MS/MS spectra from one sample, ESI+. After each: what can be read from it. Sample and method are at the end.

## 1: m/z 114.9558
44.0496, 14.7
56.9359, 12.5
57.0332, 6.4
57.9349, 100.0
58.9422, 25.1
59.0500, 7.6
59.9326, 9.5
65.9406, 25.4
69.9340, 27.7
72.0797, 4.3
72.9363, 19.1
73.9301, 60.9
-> Reads as inorganic or metal-containing ion. Estimated probability 0.80.

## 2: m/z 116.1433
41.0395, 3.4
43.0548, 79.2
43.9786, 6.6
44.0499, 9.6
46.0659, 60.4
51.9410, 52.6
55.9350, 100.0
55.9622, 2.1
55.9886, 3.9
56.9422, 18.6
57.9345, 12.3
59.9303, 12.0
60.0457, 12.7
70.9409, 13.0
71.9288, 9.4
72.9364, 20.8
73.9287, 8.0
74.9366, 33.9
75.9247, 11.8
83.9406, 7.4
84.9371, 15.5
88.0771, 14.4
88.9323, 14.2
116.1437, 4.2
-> Ion C7H18N+, likely [M+H]+ of C7H17N; structure open. Much of the strong signal is not assigned to this ion.

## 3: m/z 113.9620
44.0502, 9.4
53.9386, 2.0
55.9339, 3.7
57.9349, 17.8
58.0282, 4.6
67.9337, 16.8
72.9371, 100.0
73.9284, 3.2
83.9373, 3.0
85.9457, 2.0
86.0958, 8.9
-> Reads as inorganic or metal-containing ion. Estimated probability 0.80.

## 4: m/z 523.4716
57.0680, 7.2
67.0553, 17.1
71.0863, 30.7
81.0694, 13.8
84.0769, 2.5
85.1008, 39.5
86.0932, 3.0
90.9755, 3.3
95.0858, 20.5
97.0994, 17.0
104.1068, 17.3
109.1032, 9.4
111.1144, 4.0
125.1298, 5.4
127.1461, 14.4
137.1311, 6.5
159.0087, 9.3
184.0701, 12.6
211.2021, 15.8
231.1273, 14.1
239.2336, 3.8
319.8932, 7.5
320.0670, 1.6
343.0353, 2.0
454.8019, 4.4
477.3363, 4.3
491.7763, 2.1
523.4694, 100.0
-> Fragments with one fitting formula: 104.1068 C5H14NO+, 95.0858 C7H11+, 85.1008 C6H13+, 81.0694 C6H9+, 71.0863 C5H11+, 67.0553 C5H7+. Possible markers: 104.1068 (choline). No formula scored well. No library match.

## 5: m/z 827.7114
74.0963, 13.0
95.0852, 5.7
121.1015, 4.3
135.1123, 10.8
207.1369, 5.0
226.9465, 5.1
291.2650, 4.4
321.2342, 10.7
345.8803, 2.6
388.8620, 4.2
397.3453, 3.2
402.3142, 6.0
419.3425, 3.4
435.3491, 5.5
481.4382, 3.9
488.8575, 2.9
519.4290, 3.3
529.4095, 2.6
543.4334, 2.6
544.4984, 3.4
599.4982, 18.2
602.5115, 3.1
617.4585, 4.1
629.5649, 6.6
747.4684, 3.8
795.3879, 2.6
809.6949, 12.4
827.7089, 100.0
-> Ion formula probably C53H95O6+.

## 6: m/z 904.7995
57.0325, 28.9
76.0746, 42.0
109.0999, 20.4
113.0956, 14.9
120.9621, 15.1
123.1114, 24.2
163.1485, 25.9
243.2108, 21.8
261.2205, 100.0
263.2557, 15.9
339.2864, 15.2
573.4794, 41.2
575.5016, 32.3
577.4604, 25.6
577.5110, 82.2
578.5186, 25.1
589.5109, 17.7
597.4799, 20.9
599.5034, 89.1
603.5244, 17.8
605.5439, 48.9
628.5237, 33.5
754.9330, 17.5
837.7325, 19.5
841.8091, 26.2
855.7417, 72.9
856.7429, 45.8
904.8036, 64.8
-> Fragments with one fitting formula: 163.1485 C12H19+, 76.0746 C3H10NO+, 57.0325 C3H5O+. No formula scored well. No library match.

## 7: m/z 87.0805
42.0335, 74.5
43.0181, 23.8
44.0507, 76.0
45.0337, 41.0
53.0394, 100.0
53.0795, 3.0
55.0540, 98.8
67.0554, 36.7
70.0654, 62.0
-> Precursor loses CH4O to 55.0540, C3H6 to 45.0337. Fragments with one fitting formula: 55.0540 C4H7+, 45.0337 C2H5O+, 43.0181 C2H3O+, 42.0335 C2H4N+. No formula scored well. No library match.

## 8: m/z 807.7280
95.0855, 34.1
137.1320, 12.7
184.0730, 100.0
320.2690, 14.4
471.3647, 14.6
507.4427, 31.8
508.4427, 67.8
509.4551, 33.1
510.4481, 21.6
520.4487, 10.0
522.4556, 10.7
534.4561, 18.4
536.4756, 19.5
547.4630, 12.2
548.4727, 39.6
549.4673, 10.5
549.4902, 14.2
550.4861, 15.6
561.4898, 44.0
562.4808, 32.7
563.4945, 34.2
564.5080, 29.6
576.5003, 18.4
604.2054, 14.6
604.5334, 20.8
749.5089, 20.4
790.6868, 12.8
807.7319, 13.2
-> Fragments with one fitting formula: 137.1320 C10H17+, 95.0855 C7H11+. No formula scored well. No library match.

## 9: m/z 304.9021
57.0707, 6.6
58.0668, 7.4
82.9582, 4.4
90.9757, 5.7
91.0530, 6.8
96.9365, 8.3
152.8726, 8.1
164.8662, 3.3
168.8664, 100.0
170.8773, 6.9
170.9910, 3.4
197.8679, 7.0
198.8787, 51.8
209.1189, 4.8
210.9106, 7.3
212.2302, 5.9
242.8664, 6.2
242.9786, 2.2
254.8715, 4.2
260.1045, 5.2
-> Reads as inorganic or metal-containing ion. Estimated probability 0.80.

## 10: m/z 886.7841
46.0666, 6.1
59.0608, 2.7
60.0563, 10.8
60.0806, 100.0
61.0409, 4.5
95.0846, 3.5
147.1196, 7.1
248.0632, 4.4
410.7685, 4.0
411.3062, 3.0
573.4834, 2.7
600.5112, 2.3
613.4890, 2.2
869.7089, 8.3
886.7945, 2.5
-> Ion formula probably C56H104NO6+. Estimated probability 0.87.

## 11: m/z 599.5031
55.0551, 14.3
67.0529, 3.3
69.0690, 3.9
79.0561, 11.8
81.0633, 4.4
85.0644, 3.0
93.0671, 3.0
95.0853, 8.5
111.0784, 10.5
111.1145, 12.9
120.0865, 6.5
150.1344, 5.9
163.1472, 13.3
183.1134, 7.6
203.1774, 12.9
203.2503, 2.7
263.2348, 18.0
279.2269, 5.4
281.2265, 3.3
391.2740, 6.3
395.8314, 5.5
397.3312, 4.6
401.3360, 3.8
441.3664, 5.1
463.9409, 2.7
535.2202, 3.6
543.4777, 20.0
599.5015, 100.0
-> Ion formula probably C39H67O4+.

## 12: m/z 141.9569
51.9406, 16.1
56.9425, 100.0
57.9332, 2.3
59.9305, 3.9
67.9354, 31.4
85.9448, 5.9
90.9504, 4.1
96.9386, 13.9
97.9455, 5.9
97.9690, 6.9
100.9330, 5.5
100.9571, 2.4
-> Reads as inorganic or metal-containing ion. Estimated probability 0.80.

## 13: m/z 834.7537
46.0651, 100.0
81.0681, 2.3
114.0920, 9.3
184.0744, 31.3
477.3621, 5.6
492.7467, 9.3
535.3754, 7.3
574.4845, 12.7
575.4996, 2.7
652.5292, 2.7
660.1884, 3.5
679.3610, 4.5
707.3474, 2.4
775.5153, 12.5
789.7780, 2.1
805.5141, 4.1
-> Fragments with one fitting formula: 114.0920 C6H12NO+, 46.0651 C2H8N+. No formula scored well. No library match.

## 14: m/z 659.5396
81.0708, 5.7 (C6H9+)
100.0836, 12.2
107.0855, 5.5 (C8H11+)
111.1145, 7.6
121.1012, 4.1 (C9H13+)
135.1174, 10.4 (C10H15+)
165.1619, 19.3
175.1468, 6.0 (C13H19+)
177.1649, 5.6
179.1805, 6.1 (C13H23+)
205.1953, 5.9 (C15H25+)
207.0931, 11.6
233.2262, 10.8 (C17H29+)
244.2170, 3.1
259.2433, 4.2 (C19H31+)
289.1714, 8.5
290.1874, 3.0
291.1915, 10.0
292.1981, 6.0
369.3509, 100.0 (C27H45+)
370.3485, 14.8
375.9245, 5.8
441.9478, 5.6
455.8898, 5.2
472.9528, 2.9
535.7365, 4.7
598.9792, 4.6
600.3218, 10.4
-> Ion formula probably C45H71O3+. Estimated probability 0.64.
Structure candidates for C45H70O3 [M+H]+, most likely first: C=CCCCCCCCCCOc1ccc(C(=O)OC2CCC3(C)C(=CCC4C3CCC3(C)C(C(C)CCCC(C)C)CCC43)C2)cc1, p=29% | other, p=71%

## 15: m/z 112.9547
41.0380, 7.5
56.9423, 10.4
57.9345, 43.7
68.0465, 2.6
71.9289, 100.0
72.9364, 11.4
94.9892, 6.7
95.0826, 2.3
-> Reads as inorganic or metal-containing ion. Estimated probability 0.80.

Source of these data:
Sample origin: Homo sapiens
Acquired on: 6545 Q-TOF LC/MS
Study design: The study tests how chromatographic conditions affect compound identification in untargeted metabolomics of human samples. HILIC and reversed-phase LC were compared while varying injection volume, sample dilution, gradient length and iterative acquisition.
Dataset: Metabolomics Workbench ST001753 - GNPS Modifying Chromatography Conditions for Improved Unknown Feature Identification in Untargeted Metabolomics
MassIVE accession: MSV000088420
